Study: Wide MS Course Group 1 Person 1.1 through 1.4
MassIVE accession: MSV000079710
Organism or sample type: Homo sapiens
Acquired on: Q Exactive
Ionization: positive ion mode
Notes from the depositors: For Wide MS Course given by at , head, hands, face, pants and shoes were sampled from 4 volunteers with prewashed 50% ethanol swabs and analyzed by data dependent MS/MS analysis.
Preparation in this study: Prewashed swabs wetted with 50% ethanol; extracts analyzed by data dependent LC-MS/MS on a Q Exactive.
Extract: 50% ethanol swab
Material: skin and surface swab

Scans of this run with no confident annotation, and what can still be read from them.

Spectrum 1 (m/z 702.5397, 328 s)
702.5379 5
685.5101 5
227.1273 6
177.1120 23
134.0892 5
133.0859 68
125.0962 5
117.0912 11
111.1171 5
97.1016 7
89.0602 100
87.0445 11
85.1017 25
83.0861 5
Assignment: Ion C35H76NO12+, likely [M+NH4]+ of C35H72O12; structure open.
Ranked candidates for C35H72O12 [M+NH4]+: CCCCCCCCCCCCCOCCOCCOCCOCCOCCOCCOCCOCCOCCOCCOCCO: 0.47 | CC(C)CCCCCCCCCCOCCOCCOCCOCCOCCOCCOCCOCCOCCOCCOCCO: 0.04 | none of these: 0.49
Peak formulas, by exact mass: 83.0861 = C6H11+ | 85.1017 = C6H13+ | 87.0445 = C4H7O2+ | 89.0602 = C4H9O2+ | 97.1016 = C7H13+ | 111.1171 = C8H15+ | 117.0912 = C6H13O2+ | 133.0859 = C6H13O3+ | 177.1120 = C8H17O4+ | 227.1273 = C12H19O4+ | 685.5101 = C35H73O12+ (loss of NH3) | 702.5379 = precursor

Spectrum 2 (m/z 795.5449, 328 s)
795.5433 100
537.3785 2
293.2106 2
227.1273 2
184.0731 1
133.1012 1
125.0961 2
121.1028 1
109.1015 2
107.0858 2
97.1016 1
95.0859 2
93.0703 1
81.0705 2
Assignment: Small ions: 133.1012 C10H13+, 109.1015 C8H13+, 107.0858 C8H11+, 97.1016 C7H13+, 95.0859 C7H11+, 93.0703 C7H9+, 81.0705 C6H9+.

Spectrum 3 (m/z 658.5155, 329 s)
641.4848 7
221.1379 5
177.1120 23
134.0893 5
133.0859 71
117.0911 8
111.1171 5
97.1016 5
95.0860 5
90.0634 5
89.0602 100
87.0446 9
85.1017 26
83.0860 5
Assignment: Small ions: 133.0859 C6H13O3+, 117.0911 C6H13O2+, 111.1171 C8H15+, 89.0602 C4H9O2+, 87.0446 C4H7O2+, 85.1017 C6H13+. Often a marker: 133.0859 (polyethylene glycol unit), 89.0602 (polyethylene glycol unit); isomers are possible.

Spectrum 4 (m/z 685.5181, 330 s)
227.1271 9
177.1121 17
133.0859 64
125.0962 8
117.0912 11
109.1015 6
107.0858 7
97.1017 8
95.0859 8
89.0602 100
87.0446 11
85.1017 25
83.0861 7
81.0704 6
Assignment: Tentative composition C34H73N2O11+. Another ion of the same compound would help confirm this.
Peak formulas, by exact mass: 81.0704 = C6H9+ | 83.0861 = C6H11+ | 85.1017 = C6H13+ | 87.0446 = C4H7O2+ | 89.0602 = C4H9O2+ | 95.0859 = C7H11+ | 97.1017 = C7H13+ | 107.0858 = C8H11+ | 109.1015 = C8H13+ | 117.0912 = C6H13O2+ | 133.0859 = C6H13O3+ | 177.1121 = C8H17O4+ | 227.1271 = C12H19O4+

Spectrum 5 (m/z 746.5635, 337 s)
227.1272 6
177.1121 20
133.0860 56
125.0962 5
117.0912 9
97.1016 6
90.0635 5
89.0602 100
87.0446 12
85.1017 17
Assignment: [M+NH4]+ of C37H76O13; a weak lead is CCCCCCCCCCCCCOCCOCCOCCOCCOCCOCCOCCOCCOCCOCCOCCOCCO or something close to it.
Ranked candidates for C37H76O13 [M+NH4]+: CCCCCCCCCCCCCOCCOCCOCCOCCOCCOCCOCCOCCOCCOCCOCCOCCO: 0.37 | CC(C)CCCCCCCCCCOCCOCCOCCOCCOCCOCCOCCOCCOCCOCCOCCOCCO: 0.04 | none of these: 0.59
Peak formulas, by exact mass: 85.1017 = C6H13+ | 87.0446 = C4H7O2+ | 89.0602 = C4H9O2+ | 97.1016 = C7H13+ | 117.0912 = C6H13O2+ | 133.0860 = C6H13O3+ | 177.1121 = C8H17O4+ | 227.1272 = C12H19O4+

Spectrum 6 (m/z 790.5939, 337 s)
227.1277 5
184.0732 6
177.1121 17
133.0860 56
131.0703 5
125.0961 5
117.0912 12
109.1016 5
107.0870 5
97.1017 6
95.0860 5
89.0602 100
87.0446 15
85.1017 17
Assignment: Ion C39H84NO14+, likely [M+NH4]+ of C39H80O14; structure open.
Ranked candidates for C39H80O14 [M+NH4]+: CCCCCCCCCCCCCOCCOCCOCCOCCOCCOCCOCCOCCOCCOCCOCCOCCOCCO: 0.45 | CC(C)CCCCCCCCCCOCCOCCOCCOCCOCCOCCOCCOCCOCCOCCOCCOCCOCCO: 0.05 | none of these: 0.50
Peak formulas, by exact mass: 85.1017 = C6H13+ | 87.0446 = C4H7O2+ | 89.0602 = C4H9O2+ | 95.0860 = C7H11+ | 97.1017 = C7H13+ | 109.1016 = C8H13+ | 117.0912 = C6H13O2+ | 131.0703 = C6H11O3+ | 133.0860 = C6H13O3+ | 177.1121 = C8H17O4+ | 227.1277 = C12H19O4+

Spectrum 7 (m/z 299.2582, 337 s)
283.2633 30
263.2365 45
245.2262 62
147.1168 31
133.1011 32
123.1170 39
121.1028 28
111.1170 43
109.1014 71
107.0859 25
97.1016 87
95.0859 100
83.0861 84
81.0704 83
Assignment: Ion C18H35O3+, likely [M+H]+ of C18H34O3; structure open.
Ranked candidates for C18H34O3 [M+H]+: FA 18:1+1O, CCCCCCCCC1OC1CCCCCCCC(=O)O: 0.31 | 10-Oxooctadecanoic acid, CCCCCCCCC(=O)CCCCCCCCC(=O)O: 0.05 | 12-Oxooctadecanoic acid, CCCCCCC(=O)CCCCCCCCCCC(=O)O: 0.04 | none of these: 0.60
Peak formulas, by exact mass: 81.0704 = C6H9+ | 83.0861 = C6H11+ | 95.0859 = C7H11+ | 97.1016 = C7H13+ | 107.0859 = C8H11+ | 109.1014 = C8H13+ | 111.1170 = C8H15+ | 123.1170 = C9H15+ | 133.1011 = C10H13+ | 147.1168 = C11H15+ | 245.2262 = C18H29+ (loss of 3 H2O) | 263.2365 = C18H31O+ (loss of 2 H2O)

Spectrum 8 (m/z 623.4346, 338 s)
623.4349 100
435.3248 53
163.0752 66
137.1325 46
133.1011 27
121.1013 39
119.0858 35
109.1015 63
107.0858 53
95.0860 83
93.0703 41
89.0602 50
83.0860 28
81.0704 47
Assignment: Small ions: 137.1325 C10H17+, 133.1011 C10H13+, 119.0858 C9H11+, 109.1015 C8H13+, 107.0858 C8H11+, 95.0860 C7H11+, 93.0703 C7H9+, 89.0602 C4H9O2+, 83.0860 C6H11+, 81.0704 C6H9+. Often a marker: 89.0602 (polyethylene glycol unit); isomers are possible.
